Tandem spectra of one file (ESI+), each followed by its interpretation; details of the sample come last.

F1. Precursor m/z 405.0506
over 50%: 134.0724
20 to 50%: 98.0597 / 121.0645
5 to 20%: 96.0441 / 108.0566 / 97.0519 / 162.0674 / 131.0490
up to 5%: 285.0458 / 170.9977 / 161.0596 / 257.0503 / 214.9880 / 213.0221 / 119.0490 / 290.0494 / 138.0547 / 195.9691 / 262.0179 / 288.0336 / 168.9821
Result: Low-mass fragments fit 121.0645 C8H9O+, 98.0597 C5H8NO+, 96.0441 C5H6NO+. Formula: undetermined. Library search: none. It comes off at 8.9 min.

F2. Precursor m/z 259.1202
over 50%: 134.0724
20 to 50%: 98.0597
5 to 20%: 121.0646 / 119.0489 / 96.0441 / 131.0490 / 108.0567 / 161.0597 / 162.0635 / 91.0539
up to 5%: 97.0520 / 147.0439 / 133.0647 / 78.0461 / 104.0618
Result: Low-mass fragments fit 121.0646 C8H9O+, 98.0597 C5H8NO+, 96.0441 C5H6NO+, 91.0539 C7H7+. Formula: undetermined. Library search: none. It comes off at 8.9 min.

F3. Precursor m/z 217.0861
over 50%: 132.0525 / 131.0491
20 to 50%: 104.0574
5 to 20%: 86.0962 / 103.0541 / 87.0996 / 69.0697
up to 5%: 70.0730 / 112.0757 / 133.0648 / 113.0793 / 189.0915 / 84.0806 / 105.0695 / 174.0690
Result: Low-mass fragments fit 103.0541 C8H7+, 86.0962 C5H12N+, 69.0697 C5H9+. Formula: undetermined. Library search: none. It comes off at 8.8 min.

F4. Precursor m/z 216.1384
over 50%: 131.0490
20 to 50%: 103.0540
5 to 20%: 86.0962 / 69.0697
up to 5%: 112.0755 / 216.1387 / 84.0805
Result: Tentatively N-Cinnamoylpiperidine, O=C(C=Cc1ccccc1)N1CCCCC1 (C14H17NO, [M+H]+). Class: Cinnamic acids and derivatives. (p = 0.55). It comes off at 8.8 min.
Ranked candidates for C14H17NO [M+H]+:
  N-Cinnamoylpiperidine, O=C(C=Cc1ccccc1)N1CCCCC1, p=55%
  something else, p=45%
Peak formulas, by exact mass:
  69.0697 C5H9+
  86.0962 C5H12N+
  103.0540 C8H7+
  112.0755 C6H10NO+
  131.0490 C9H7O+ (C5H11N lost)
  216.1387 precursor

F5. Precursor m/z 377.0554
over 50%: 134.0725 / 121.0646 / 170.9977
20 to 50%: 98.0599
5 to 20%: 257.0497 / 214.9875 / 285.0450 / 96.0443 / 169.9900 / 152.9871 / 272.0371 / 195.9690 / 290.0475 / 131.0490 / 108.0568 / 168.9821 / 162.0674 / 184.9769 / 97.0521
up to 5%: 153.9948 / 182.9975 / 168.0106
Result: Low-mass fragments fit 121.0646 C8H9O+, 98.0599 C5H8NO+, 96.0443 C5H6NO+. Tentative formulas, best first: C15H13N4O6S+, score 0.41. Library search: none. It comes off at 8.9 min.

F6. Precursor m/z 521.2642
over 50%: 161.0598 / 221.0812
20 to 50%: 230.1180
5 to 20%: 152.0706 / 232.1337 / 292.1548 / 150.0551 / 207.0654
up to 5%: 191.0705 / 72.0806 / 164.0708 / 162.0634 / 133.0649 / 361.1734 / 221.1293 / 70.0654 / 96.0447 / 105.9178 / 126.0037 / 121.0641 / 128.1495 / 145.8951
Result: Tentative composition C30H37N2O6+. (p = 0.53). It comes off at 8.8 min.
Peak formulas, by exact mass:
  72.0806 C4H10N+
  150.0551 C8H8NO2+
  152.0706 C8H10NO2+
  161.0598 C10H9O2+
  191.0705 C11H11O3+
  207.0654 C11H11O4+
  221.0812 C12H13O4+
  230.1180 C14H16NO2+
  232.1337 C14H18NO2+
  292.1548 C16H22NO4+

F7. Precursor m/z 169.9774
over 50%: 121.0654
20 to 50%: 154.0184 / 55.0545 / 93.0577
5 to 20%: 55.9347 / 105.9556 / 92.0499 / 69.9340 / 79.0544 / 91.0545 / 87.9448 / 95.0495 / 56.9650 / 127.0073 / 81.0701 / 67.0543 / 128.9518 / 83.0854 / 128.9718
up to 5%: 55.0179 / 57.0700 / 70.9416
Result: Formula: undetermined. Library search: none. It comes off at 8.9 min.

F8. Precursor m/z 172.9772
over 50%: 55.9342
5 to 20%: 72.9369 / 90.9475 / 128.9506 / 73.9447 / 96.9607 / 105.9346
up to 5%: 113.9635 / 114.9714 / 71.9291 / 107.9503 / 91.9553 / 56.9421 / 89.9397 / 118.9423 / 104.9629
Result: Likely inorganic or metal-containing ion. (p = 0.80). It comes off at 8.8 min.

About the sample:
Sample origin: Piper
Instrument: Orbitrap ID-X
Preparation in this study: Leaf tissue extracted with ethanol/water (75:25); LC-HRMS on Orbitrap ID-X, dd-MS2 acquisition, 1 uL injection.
Extract: ethanol/water 75:25
Material: leaf
Method: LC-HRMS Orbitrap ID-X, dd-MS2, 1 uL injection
Title: Piper Plants LC-HRMS Screening
